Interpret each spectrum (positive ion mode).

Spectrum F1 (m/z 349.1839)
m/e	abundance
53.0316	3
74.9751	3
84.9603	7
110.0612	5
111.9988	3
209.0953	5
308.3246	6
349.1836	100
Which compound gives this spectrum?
Composition C14H30NaO8+; not identified further. Another ion of the same compound would help confirm this. CE 40.

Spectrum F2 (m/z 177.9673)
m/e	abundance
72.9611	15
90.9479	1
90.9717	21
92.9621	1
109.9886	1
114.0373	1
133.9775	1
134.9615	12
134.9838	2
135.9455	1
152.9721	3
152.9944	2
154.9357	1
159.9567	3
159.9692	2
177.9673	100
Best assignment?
Likely inorganic or metal-containing ion. CE 10.

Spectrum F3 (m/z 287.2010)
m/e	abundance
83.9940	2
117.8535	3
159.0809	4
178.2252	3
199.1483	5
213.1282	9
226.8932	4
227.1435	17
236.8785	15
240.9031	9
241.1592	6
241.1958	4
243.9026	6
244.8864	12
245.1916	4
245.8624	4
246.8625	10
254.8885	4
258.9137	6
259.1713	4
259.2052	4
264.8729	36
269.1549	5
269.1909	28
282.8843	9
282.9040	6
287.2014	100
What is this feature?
Composition C19H27O2+; not identified further. CE 20.

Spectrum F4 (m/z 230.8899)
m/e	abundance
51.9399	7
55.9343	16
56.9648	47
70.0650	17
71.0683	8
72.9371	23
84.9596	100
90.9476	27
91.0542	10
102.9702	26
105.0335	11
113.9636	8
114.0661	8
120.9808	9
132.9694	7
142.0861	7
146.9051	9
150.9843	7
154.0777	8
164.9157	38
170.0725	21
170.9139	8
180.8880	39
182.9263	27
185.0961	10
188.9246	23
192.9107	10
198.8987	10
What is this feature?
Likely inorganic or metal-containing ion. CE 50.

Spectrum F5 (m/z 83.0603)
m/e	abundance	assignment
56.0499	83	C3H6N+ loss of HCN
74.0965	7
83.0603	100	C4H7N2+ precursor
What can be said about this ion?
Tentatively Fomepizole, Cc1cn[nH]c1 (C4H6N2, [M+H]+). CE 40.
Candidates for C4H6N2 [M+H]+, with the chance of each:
  0.56 Fomepizole, Cc1cn[nH]c1
  0.08 4-methylimidazole, Cc1cnc[nH]1
  0.36 none of these

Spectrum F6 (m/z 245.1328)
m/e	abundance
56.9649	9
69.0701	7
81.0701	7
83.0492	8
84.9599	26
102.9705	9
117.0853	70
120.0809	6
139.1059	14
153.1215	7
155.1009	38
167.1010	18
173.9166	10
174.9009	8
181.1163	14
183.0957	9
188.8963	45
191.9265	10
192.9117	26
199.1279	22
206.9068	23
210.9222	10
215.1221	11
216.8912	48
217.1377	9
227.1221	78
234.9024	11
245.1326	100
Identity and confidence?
Losses from the precursor: H2O to 227.1221, CH2O to 215.1221, CH2O2 to 199.1279, CH2O2 + H2O to 181.1163. By mass alone: 83.0492 C5H7O+, 81.0701 C6H9+, 69.0701 C5H9+. No formula scored well. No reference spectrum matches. CE 40.

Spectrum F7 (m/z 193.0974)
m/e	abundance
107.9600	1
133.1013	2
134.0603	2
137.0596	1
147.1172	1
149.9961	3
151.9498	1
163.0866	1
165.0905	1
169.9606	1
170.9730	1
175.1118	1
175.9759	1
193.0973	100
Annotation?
Losses from the precursor: CH2O to 163.0866. By mass alone: 163.0866 C9H11N2O+. No formula scored well. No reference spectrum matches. CE 15.

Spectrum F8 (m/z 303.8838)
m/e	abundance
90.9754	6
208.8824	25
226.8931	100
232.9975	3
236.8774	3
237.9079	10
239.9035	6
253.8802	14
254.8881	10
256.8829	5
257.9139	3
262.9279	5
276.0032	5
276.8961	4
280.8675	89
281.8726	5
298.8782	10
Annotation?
Likely inorganic or metal-containing ion. CE 20.

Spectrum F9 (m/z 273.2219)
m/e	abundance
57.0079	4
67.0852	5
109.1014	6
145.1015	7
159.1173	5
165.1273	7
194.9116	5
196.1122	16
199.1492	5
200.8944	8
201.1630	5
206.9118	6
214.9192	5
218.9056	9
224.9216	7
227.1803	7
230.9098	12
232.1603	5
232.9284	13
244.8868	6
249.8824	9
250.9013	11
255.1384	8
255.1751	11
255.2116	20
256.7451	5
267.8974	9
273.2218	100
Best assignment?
Likely formula C19H28O ([M+H]+, ion C19H29O+). CE 20.

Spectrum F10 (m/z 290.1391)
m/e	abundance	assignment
168.1021	3	C9H14NO2+
248.9001	1
262.9278	1
266.9112	1
290.1390	100	C16H20NO4+ precursor
Which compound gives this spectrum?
Likely formula C16H19NO4 ([M+H]+, ion C16H20NO4+). Class: Benzene and substituted derivatives. CE 10.
Candidates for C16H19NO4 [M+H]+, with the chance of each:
  0.32 Benzoylecgonine, CN1C2CCC1C(C(=O)O)C(OC(=O)c1ccccc1)C2
  0.14 Norcocaine, COC(=O)C1C2CCC(CC1OC(=O)c1ccccc1)N2
  0.54 none of these

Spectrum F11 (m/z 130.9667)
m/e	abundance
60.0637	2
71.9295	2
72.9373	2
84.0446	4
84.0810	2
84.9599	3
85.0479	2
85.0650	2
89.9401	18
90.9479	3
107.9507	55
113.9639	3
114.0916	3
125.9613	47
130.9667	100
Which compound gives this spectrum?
Likely inorganic or metal-containing ion. CE 10.

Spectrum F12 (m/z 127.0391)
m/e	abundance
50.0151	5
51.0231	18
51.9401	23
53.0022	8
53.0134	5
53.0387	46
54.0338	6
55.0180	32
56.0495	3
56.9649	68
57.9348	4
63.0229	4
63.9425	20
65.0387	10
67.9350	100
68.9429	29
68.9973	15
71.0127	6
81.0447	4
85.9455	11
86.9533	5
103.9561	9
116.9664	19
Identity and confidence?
Composition C6H7O3+; not identified further. Some main peaks are unassigned, so the spectrum may be mixed. CE 80.

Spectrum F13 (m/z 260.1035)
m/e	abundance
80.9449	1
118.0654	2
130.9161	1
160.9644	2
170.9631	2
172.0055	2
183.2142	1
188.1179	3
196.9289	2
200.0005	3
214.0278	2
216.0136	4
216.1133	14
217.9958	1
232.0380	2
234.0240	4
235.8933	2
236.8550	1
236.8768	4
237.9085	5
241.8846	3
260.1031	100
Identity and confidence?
Composition C13H14N3O3+; not identified further. A better scan would help confirm this. CE 15.

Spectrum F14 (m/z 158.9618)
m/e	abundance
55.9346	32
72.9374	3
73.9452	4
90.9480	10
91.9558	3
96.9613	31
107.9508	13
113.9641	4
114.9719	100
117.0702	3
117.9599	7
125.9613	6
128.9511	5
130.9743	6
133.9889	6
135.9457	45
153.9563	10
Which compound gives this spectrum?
Likely inorganic or metal-containing ion. CE 20.

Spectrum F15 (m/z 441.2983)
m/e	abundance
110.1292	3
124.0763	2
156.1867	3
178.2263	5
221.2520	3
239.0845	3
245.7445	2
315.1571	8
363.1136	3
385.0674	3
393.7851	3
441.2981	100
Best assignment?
Best ion formula, uncertain: C26H42NaO4+. CE 25.

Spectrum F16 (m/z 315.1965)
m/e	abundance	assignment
58.0256	2
62.0182	2
66.0929	3
90.0820	3
123.9660	3
147.0805	4	C10H11O+
158.8048	3
163.1121	3	C11H15O+
178.2253	6
187.0761	3	C12H11O2+
187.1123	32	C13H15O+
201.0187	3
209.9435	3
227.1433	4	C16H19O+ loss of C4H8O2
232.8909	3
250.9011	6
251.8996	16
269.1907	27	C19H25O+ loss of CH2O2
269.9096	11
287.2013	4	C19H27O2+ loss of CO
287.8850	3
293.8786	2
295.1697	3
297.1862	5	C20H25O2+ loss of H2O
297.2213	4
297.8763	4
309.9020	7
315.1960	100	C20H27O3+ precursor
What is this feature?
Tentatively CC(C)c1ccc2c(c1)C(=O)CC1C(C)(C(=O)O)CCCC21C or a related isomer (C20H26O3, [M+H]+). CE 20.
Candidates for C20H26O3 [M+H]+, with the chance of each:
  0.45 CC(C)c1ccc2c(c1)C(=O)CC1C(C)(C(=O)O)CCCC21C
  0.05 CC(C)c1ccc2c(c1)C(=O)CC1C(C)(OC=O)CCCC21C
  0.03 12-Oxograndiflorenic acid, C=C1CC23CCC4C(C)(C(=O)O)CCCC4(C)C2=CC(=O)C1C3
  0.03 CC(C)c1ccc2c(c1)C(=O)CC1(C)C(C(=O)O)CCCC21C
  0.03 C=CCOc1ccc2c(c1)C1(C)CCCC(C)(C(=O)O)C1CC2
  0.41 none of these

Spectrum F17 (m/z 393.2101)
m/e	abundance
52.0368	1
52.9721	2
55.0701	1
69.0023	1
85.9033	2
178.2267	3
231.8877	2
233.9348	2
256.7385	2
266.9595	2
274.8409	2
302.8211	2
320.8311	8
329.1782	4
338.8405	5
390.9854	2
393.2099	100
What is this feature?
Composition C16H34NaO9+; not identified further. Another ion of the same compound would help confirm this. CE 20.

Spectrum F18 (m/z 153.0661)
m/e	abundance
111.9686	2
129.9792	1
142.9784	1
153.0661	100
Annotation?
Likely formula C7H8N2O2 ([M+H]+, ion C7H9N2O2+). CE 10.

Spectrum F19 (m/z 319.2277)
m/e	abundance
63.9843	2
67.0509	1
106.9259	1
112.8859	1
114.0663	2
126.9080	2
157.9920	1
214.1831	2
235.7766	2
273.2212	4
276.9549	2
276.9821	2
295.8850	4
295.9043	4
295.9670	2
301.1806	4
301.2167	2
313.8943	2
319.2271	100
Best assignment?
Composition C20H31O3+; not identified further. A better scan would help confirm this. CE 10.

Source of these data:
Source given for the study: Homo sapiens
Project: Recurrent unidentified spectra of human urine (consensus spectra)
